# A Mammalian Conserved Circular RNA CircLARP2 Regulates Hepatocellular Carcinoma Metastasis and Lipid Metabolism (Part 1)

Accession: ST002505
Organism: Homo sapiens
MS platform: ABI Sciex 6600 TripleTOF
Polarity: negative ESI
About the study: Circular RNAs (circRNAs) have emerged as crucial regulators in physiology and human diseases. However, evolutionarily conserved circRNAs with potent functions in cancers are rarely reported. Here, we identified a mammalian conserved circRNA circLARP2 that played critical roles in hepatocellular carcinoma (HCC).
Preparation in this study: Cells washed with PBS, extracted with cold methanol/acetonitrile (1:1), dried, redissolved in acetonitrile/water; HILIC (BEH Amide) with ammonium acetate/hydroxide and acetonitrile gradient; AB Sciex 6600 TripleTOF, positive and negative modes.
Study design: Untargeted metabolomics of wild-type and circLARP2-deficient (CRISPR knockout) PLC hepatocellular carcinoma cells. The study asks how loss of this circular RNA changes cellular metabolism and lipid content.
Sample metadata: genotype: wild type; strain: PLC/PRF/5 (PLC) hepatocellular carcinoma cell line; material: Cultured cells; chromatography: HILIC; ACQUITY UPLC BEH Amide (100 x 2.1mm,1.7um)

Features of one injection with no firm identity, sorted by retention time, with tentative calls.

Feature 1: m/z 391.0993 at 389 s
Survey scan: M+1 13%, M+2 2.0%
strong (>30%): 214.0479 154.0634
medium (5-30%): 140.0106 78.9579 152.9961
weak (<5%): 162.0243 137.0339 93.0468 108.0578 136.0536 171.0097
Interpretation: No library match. Formula candidates: C13H20N4O8P- (score 0.19, explains 100%).

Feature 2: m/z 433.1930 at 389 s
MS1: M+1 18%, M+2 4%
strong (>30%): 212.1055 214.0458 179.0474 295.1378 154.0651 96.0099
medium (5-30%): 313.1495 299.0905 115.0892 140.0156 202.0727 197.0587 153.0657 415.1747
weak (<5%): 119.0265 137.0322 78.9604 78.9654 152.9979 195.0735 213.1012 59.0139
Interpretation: Best ion formula, uncertain: C17H29N4O9-. Confidence 0.61.
Possible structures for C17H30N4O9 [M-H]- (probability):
16% CC(=O)NC1C(NC(=O)CC(NC(=O)C(N)C(C)C)C(=O)O)OC(CO)C(O)C1O (in silico)
84% none of these
Peak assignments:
96.0099 = C4H2NO2-
153.0657 = C7H9N2O2-
154.0651 = C11H8N-
179.0474 = C8H7N2O3-
202.0727 = C8H12NO5-
214.0458 = C7H8N3O5-
299.0905 = C12H15N2O7- (C5H14N2O2 lost)

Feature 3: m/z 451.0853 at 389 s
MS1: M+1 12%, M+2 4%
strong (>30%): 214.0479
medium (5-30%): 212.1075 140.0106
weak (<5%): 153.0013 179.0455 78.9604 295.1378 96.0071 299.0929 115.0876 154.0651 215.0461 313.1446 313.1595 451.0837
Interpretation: Best ion formula, uncertain: C10H26N2NaO12P2-. This ion alone may not settle the call. Confidence 0.71.

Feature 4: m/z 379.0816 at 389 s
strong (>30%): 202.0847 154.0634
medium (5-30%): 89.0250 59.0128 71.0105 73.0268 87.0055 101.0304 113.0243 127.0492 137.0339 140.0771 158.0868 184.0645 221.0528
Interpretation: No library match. No formula scored well. Low-mass fragments fit 113.0243 C5H5O3-, 89.0250 C3H5O3-, 59.0128 C2H3O2-. Possible markers: 89.0250 (lactate).

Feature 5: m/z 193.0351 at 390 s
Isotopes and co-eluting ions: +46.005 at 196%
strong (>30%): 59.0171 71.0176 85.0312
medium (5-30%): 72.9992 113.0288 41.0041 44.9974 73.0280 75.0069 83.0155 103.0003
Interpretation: Best ion formula, uncertain: C6H9O7-. This ion alone may not settle the call. Much of the strong signal is not assigned to this ion.

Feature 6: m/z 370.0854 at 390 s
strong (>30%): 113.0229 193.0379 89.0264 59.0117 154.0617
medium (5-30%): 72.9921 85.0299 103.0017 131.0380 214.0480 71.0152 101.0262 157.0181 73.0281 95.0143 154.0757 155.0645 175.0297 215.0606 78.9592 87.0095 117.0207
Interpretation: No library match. No formula scored well. Low-mass fragments fit 95.0143 C5H3O2-, 87.0095 C3H3O3-, 85.0299 C4H5O2-, 72.9921 C2HO3-, 71.0152 C3H3O2-.

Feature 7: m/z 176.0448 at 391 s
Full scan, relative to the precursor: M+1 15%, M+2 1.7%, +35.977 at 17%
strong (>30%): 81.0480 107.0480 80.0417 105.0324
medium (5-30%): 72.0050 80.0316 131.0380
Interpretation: Best ion formula, uncertain: C6H7N3NaO2-. This ion alone may not settle the call. Much of the strong signal is not assigned to this ion.

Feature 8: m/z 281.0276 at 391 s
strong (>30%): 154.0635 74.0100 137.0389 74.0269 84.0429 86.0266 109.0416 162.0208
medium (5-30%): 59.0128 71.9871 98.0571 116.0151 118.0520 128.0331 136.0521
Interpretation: Tentatively n-monoacetylcystine, CC(=O)NC(CSSCC(N)C(=O)O)C(=O)O (C8H14N2O5S2, [M-H]-). This scan alone may not settle the call. Confidence 0.60.
Possible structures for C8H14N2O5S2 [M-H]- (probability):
60% n-monoacetylcystine, CC(=O)NC(CSSCC(N)C(=O)O)C(=O)O
4% CC(SSCC(N)C(=O)O)C(=O)NCC(=O)O
4% CC(=O)C(SSCC(N)C(=O)O)C(N)C(=O)O
32% none of these
Peak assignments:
59.0128 = C2H3O2-
109.0416 = C5H5N2O- (C3H8O4S2 lost)
118.0520 = C4H8NO3- (C4H5NO2S2 lost)
137.0389 = C3H9N2O2S- (C5H4O3S lost)

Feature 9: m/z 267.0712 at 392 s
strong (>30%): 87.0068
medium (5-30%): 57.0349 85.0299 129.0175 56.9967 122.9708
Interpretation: Best ion formula, uncertain: C9H15O9-. This ion alone may not settle the call. Much of the strong signal is not assigned to this ion.

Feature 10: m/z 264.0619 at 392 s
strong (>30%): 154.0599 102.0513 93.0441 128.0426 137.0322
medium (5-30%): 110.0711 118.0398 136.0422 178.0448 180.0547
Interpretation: Best ion formula, uncertain: C9H9F3N3O3-. This scan alone may not settle the call.

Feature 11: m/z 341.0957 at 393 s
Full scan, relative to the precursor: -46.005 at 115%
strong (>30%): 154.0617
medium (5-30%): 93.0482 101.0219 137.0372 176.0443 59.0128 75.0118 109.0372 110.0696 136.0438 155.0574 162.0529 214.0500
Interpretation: Best ion formula, uncertain: C14H17N2O8-. This ion alone may not settle the call. Much of the strong signal is not assigned to this ion.

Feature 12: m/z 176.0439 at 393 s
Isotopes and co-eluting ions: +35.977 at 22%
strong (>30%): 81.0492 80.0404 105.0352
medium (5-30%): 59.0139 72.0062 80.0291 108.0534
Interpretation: The ion is C6H7N3NaO2-. This ion alone may not settle the call. Much of the strong signal is not assigned to this ion.

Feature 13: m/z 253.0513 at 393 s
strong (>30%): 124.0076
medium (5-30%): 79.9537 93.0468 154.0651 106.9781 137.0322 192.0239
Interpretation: Likely Glutaurine, NC(CCC(=O)NCCS(=O)(=O)O)C(=O)O (C7H14N2O6S, [M-H]-). This scan alone may not settle the call. Confidence 0.76.
Possible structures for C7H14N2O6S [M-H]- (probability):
76% Glutaurine, NC(CCC(=O)NCCS(=O)(=O)O)C(=O)O
24% none of these
Peak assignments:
93.0468 = C5H5N2- (C2H8O6S lost)
124.0076 = C2H6NO3S- taurine

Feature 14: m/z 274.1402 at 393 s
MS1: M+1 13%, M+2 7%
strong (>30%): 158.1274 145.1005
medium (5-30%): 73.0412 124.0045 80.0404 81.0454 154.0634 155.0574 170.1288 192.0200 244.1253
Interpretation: Best ion formula, uncertain: C11H20N3O5-.

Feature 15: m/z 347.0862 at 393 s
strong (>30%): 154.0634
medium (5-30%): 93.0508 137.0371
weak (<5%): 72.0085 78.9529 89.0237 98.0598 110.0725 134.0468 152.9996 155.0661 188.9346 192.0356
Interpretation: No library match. Formula candidates: C14H14F3N2O5- (score 0.09, explains 84%).

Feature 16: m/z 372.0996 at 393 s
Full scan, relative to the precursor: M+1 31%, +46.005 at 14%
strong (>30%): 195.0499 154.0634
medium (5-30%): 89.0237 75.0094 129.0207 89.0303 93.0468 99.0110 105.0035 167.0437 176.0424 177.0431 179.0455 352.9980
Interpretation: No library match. No formula scored well. Low-mass fragments fit 89.0237 C3H5O3-, 75.0094 C2H3O3-. Possible markers: 89.0237 (lactate).

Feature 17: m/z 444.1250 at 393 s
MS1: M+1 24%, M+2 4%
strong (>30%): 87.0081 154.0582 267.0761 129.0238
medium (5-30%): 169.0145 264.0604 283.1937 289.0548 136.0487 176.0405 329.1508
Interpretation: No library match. No formula scored well. Neutral losses: C6H12O6 to 264.0604. Low-mass fragments fit 87.0081 C3H3O3-.

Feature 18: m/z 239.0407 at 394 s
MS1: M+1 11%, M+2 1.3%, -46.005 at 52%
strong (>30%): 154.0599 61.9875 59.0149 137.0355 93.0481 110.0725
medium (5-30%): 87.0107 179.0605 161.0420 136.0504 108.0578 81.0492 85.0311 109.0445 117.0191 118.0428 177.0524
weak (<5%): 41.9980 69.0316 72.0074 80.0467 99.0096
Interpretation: The ion is C7H11O9-. This ion alone may not settle the call. Much of the strong signal is not assigned to this ion.

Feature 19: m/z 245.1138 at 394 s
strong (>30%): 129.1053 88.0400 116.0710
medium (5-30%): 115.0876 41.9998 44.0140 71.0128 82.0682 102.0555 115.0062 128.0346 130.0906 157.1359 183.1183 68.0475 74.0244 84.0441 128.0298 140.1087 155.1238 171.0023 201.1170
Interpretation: C10H17N2O5-; most likely C10H18N2O5 as [M-H]-. No structure assigned. Confidence 0.94.
Peak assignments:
41.9998 = CNO-
44.0140 = CH2NO-
71.0128 = C3H3O2- (C7H14N2O3 lost)
74.0244 = C2H4NO2- (C8H13NO3 lost)
88.0400 = C3H6NO2- (C7H11NO3 lost)
102.0555 = C4H8NO2- (C6H9NO3 lost)
115.0876 = C5H11N2O- (C5H6O4 lost)
116.0710 = C5H10NO2- (C5H7NO3 lost)
128.0346 = C5H6NO3- (C5H11NO2 lost)
140.1087 = C8H14NO- (C2H3NO4 lost)
157.1359 = C8H17N2O- (C2O4 lost)

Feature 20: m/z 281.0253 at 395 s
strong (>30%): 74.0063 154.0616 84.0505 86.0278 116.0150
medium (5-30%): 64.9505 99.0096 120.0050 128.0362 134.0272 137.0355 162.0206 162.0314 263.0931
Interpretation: Tentatively n-monoacetylcystine, CC(=O)NC(CSSCC(N)C(=O)O)C(=O)O (C8H14N2O5S2, [M-H]-). This scan alone may not settle the call. Confidence 0.59.
Possible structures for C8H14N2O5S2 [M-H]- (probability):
59% n-monoacetylcystine, CC(=O)NC(CSSCC(N)C(=O)O)C(=O)O
41% none of these
Peak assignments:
74.0063 = C2H4NS-
99.0096 = C4H3O3- (C4H10N2O2S2 lost)
128.0362 = C5H6NO3- (C3H7NO2S2 lost)
134.0272 = C4H8NO2S- (C4H5NO3S lost)
137.0355 = C6H5N2O2- (C2H8O3S2 lost)

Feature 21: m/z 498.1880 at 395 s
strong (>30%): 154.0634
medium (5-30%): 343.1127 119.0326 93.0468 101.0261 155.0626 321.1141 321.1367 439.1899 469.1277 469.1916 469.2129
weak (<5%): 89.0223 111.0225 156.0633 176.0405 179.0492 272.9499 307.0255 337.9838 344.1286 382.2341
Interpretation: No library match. Formula candidates: C26H32N3O3S2- (score 0.10, explains 76%).

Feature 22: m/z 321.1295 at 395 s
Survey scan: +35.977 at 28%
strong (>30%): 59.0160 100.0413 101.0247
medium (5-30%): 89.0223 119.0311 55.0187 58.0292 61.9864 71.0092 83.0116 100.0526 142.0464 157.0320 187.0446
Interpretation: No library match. No formula scored well. Low-mass fragments fit 101.0247 C4H5O3-, 100.0413 C4H6NO2-, 58.0292 C2H4NO-, 55.0187 C3H3O-.
